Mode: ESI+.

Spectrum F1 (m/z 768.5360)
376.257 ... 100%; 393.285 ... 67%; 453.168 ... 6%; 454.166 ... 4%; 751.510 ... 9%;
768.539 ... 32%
Tentative composition C42H70N7O6+. This ion alone may not settle the call. Retention 45 s.
Fragment ions: 751.510 = C42H67N6O6+ (NH3 lost); 768.539 = precursor

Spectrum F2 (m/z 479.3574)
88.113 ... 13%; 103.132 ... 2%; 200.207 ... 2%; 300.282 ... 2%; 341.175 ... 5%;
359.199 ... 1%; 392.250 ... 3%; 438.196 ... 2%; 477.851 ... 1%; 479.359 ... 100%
Small ions: 88.113 C5H14N+. Retention 50 s.

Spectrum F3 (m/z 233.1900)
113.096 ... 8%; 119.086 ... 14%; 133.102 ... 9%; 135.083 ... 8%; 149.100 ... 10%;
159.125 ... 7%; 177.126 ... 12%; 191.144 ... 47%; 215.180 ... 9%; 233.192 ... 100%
Mass differences fit H2O to 215.180, C3H6 to 191.144. Tentative formulas, best first: C16H25O+ 0.87. Under C16H25O+: fragments: 215.180 C16H23+, 191.144 C13H19O+, 133.102 C10H13+, 119.086 C9H11+, 113.096 C7H13O+. Retention 54 s.

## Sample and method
Species: Mus musculus
Material: dorsal root ganglia
Time: 16 weeks of age
Treatment: high-fat diet
Strain: C57BL/6
Dataset: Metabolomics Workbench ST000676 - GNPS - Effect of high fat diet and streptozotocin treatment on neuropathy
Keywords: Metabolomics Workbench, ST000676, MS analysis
